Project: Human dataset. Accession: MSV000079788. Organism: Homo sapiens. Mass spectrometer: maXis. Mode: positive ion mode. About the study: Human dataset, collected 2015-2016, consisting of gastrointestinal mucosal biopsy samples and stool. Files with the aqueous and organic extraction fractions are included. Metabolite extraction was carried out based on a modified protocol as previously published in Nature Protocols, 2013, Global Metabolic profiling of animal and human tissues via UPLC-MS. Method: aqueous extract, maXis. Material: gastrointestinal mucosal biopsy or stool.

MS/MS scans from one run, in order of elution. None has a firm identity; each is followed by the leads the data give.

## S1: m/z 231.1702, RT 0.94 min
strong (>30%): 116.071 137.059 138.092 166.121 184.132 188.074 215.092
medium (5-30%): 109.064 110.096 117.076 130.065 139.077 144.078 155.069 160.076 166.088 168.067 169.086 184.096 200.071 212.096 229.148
Small ions: 116.071 C5H10NO2+, 110.096 C7H12N+.

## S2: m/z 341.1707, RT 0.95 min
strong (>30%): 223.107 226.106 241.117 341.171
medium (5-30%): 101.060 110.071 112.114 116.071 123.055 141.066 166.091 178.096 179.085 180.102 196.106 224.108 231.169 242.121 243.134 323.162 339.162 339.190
Likely formula C16H24N2O6 ([M+H]+, ion C16H25N2O6+). This scan alone may not settle the call. Estimated probability 0.77.
Annotated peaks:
  101.060 C5H9O2+
  116.071 C5H10NO2+
  123.055 C6H7N2O+
  141.066 C6H9N2O2+
  179.085 C14H11+ (loss of C2H14N2O6)
  180.102 C10H14NO2+ (loss of C6H11NO4)
  223.107 C11H15N2O3+ (loss of C5H10O3)
  226.106 C11H16NO4+ (loss of C5H9NO2)
  241.117 C11H17N2O4+ (loss of C5H8O2)
  243.134 C11H19N2O4+ (loss of C5H6O2)
  341.171 precursor

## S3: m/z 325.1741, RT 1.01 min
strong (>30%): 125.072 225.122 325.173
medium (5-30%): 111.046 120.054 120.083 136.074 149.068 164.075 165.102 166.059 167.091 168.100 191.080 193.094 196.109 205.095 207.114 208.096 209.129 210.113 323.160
Best ion formula, uncertain: C16H25N2O5+. This scan alone may not settle the call. Estimated probability 0.69.
Annotated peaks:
  125.072 C6H9N2O+
  165.102 C9H13N2O+ (loss of C7H12O4)
  167.091 C6H15O5+ (loss of C10H10N2)
  196.109 C11H16O3+•
  208.096 C11H14NO3+ (loss of C5H11NO2)
  209.129 C11H17N2O2+ (loss of C5H8O3)
  210.113 C11H16NO3+ (loss of C5H9NO2)
  225.122 C11H17N2O3+ (loss of C5H8O2)
  325.173 precursor

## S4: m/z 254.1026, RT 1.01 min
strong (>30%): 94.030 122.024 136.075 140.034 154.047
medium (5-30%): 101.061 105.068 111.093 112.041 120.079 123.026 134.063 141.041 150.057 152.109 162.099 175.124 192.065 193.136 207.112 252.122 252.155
The ion is C12H16NO5+. This scan alone may not settle the call.

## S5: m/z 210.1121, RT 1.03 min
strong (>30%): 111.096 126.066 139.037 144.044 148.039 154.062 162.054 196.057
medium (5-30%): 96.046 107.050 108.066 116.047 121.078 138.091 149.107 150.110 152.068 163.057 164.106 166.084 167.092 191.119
Likely formula C11H15NO3 ([M+H]+, ion C11H16NO3+). Much of the strong signal is not assigned to this ion.

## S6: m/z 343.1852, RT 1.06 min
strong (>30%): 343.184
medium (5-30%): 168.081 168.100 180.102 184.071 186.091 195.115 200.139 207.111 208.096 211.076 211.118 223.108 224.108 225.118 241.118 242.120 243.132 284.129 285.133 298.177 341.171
Best ion formula, uncertain: C16H27N2O6+. Estimated probability 0.61.
Annotated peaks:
  168.081 C12H10N+ (loss of C4H17NO6)
  180.102 C10H14NO2+ (loss of C6H13NO4)
  186.091 C12H12NO+ (loss of C4H15NO5)
  207.111 C11H15N2O2+ (loss of C5H12O4)
  208.096 C11H14NO3+ (loss of C5H13NO3)
  211.076 C14H11O2+ (loss of C2H16N2O4)
  211.118 C8H19O6+ (loss of C8H8N2)
  223.108 C11H15N2O3+ (loss of C5H12O3)
  224.108 C15H14NO+ (loss of CH13NO5)
  241.118 C11H17N2O4+ (loss of C5H10O2)
  243.132 C11H19N2O4+ (loss of C5H8O2)
  285.133 C14H21O6+ (loss of C2H6N2)
  343.184 precursor

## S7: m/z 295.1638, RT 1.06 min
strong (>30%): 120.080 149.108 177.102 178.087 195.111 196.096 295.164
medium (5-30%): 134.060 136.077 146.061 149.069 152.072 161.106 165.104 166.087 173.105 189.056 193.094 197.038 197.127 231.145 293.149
Likely formula C15H22N2O4 ([M+H]+, ion C15H23N2O4+). This scan alone may not settle the call. Estimated probability 0.75.
Annotated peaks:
  134.060 C8H8NO+ (loss of C7H15NO3)
  146.061 C9H8NO+ (loss of C6H15NO3)
  149.108 C9H13N2+ (loss of C6H10O4)
  161.106 C10H13N2+ (loss of C5H10O4)
  177.102 C10H13N2O+ (loss of C5H10O3)
  178.087 C10H12NO2+ (loss of C5H11NO2)
  196.096 C10H14NO3+ (loss of C5H9NO)
  295.164 precursor

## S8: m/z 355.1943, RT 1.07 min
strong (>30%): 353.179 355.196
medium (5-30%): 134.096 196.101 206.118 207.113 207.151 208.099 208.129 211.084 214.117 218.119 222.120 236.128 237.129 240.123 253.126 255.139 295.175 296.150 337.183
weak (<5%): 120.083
Mass differences fit C2H4O2 to 295.175. Small ions: 134.096 C9H12N+.

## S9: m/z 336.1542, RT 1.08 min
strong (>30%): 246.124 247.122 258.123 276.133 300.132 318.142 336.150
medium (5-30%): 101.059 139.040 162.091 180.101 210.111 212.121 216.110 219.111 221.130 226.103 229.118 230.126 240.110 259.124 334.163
Likely formula C16H21N3O5 ([M+H]+, ion C16H22N3O5+). Estimated probability 0.80.
Annotated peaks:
  101.059 C5H9O2+
  139.040 C7H7O3+ (loss of C9H15N3O2)
  162.091 C10H12NO+ (loss of C6H10N2O4)
  180.101 C10H14NO2+ (loss of C6H8N2O3)
  210.111 C11H16NO3+ (loss of C5H6N2O2)
  212.121 C15H16O+•
  221.130 C12H17N2O2+ (loss of C4H5NO3)
  229.118 C10H17N2O4+ (loss of C6H5NO)
  240.110 C11H16N2O4+•
  246.124 C13H16N3O2+ (loss of C3H6O3)
  258.123 C14H16N3O2+ (loss of C2H6O3)
  276.133 C14H18N3O3+ (loss of C2H4O2)

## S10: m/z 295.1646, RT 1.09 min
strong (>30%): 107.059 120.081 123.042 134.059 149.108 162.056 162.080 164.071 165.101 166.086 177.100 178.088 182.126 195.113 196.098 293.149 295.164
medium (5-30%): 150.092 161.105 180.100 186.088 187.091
Likely formula C15H22N2O4 ([M+H]+, ion C15H23N2O4+). This scan alone may not settle the call. Estimated probability 0.74.
Annotated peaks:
  120.081 C8H10N+ (loss of C7H13NO4)
  149.108 C9H13N2+ (loss of C6H10O4)
  150.092 C9H12NO+ (loss of C6H11NO3)
  162.056 C9H8NO2+ (loss of C6H15NO2)
  164.071 C9H10NO2+ (loss of C6H13NO2)
  166.086 C9H12NO2+ (loss of C6H11NO2)
  195.113 C10H15N2O2+ (loss of C5H8O2)
  196.098 C10H14NO3+ (loss of C5H9NO)
  295.164 precursor

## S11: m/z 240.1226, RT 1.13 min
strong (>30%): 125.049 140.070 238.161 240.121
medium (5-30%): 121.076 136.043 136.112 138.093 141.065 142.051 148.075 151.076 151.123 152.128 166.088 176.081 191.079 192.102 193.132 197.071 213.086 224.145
Best ion formula, uncertain: C12H18NO4+.

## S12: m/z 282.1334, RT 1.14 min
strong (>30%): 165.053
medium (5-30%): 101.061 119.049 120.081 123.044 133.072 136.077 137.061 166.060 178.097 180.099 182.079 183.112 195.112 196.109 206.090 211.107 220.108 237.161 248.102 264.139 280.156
The ion is C14H20NO5+. This scan alone may not settle the call.

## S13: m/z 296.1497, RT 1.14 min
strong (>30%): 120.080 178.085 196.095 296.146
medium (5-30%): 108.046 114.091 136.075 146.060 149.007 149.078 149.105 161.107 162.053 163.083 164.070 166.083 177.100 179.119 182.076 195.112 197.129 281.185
Small ions: 161.107 C10H13N2+, 120.080 C8H10N+. Possible markers: 120.080 (phenylalanine immonium).

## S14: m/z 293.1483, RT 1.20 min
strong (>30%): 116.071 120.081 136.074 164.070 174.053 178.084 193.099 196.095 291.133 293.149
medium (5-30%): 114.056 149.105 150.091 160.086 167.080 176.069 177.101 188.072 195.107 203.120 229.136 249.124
Best ion formula, uncertain: C15H21N2O4+. This scan alone may not settle the call.

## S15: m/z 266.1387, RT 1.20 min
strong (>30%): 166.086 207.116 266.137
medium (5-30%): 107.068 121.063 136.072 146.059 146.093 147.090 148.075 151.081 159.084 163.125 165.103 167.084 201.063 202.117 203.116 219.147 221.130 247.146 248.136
Best ion formula, uncertain: C14H20NO4+. This scan alone may not settle the call. Much of the strong signal is not assigned to this ion.

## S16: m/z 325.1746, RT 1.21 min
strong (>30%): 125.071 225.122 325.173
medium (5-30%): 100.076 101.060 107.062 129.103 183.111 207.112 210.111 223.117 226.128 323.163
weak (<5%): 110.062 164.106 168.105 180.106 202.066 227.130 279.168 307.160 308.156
Likely formula C16H24N2O5 ([M+H]+, ion C16H25N2O5+). Estimated probability 0.82.
Annotated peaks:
  100.076 C5H10NO+
  101.060 C5H9O2+
  125.071 C6H9N2O+
  129.103 C6H13N2O+ (loss of C10H12O4)
  164.106 C10H14NO+ (loss of C6H11NO4)
  207.112 C11H15N2O2+ (loss of C5H10O3)
  210.111 C11H16NO3+ (loss of C5H9NO2)
  225.122 C11H17N2O3+ (loss of C5H8O2)
  325.173 precursor
Candidates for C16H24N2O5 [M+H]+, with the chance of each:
  Z-DAP(BOC)-OL, CC(C)(C)OC(=O)NCC(CO)NC(=O)OCc1ccccc1 (0.09)
  CC(C)(C)OC(=O)NC(CO)CNC(=O)OCc1ccccc1 (0.08)
  not listed (0.83)

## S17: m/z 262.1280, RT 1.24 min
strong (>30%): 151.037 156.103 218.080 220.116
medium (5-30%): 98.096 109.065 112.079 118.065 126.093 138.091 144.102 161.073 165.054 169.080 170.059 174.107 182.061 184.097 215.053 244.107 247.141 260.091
Small ions: 144.102 C7H14NO2+, 118.065 C8H8N+, 98.096 C6H12N+.

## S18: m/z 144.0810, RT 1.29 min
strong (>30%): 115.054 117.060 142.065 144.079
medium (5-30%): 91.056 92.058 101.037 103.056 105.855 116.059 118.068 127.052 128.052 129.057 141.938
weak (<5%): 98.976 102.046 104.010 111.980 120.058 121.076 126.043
Small ions: 142.065 C10H8N+, 115.054 C9H7+.

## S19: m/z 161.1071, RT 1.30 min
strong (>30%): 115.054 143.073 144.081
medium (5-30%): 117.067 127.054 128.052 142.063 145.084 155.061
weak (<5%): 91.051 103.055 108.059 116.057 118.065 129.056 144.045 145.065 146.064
Likely Tryptamine, NCCc1c[nH]c2ccccc12 (C10H12N2, [M+H]+). Estimated probability 0.83.
Annotated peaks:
  115.054 C9H7+ (loss of CH6N2)
  143.073 C10H9N+•
  144.081 C10H10N+ (loss of NH3)
Candidates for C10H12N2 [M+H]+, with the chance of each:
  Tryptamine, NCCc1c[nH]c2ccccc12 (0.83)
  not listed (0.17)

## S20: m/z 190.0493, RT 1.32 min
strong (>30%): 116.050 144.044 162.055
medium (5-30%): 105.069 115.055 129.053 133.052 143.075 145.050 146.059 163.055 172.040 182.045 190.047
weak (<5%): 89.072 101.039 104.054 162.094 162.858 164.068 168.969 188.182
Likely Kynurenic acid, O=C(O)c1cc(=O)c2ccccc2[nH]1 (C10H7NO3, [M+H]+). Class: Quinolines and derivatives. Estimated probability 0.84.
Annotated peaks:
  101.039 C8H5+ (loss of C2H3NO3)
  115.055 C9H7+ (loss of CHNO3)
  116.050 C8H6N+ (loss of C2H2O3)
  144.044 C9H6NO+ (loss of CH2O2)
  162.055 C9H8NO2+ (loss of CO)
  172.040 C10H6NO2+ (loss of H2O)
Candidates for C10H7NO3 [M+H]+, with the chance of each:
  Kynurenic acid, O=C(O)c1cc(=O)c2ccccc2[nH]1 (0.84)
  not listed (0.16)

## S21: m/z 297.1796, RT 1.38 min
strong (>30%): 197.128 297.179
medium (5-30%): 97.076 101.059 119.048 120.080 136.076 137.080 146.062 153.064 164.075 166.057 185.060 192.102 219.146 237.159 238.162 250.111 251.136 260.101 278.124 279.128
Best ion formula, uncertain: C15H25N2O4+. Estimated probability 0.59.
Annotated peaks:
  97.076 C5H9N2+
  101.059 C5H9O2+ (loss of C10H16N2O2)
  120.080 C8H10N+ (loss of C7H15NO4)
  136.076 C8H10NO+ (loss of C7H15NO3)
  192.102 C11H14NO2+ (loss of C4H11NO2)
  197.128 C10H17N2O2+ (loss of C5H8O2)
  237.159 C13H21N2O2+ (loss of C2H4O2)
  297.179 precursor

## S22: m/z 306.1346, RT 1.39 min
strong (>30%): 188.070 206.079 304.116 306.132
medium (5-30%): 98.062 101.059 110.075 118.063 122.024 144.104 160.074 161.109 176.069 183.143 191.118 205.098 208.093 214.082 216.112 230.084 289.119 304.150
Best ion formula, uncertain: C16H20NO5+. This scan alone may not settle the call.
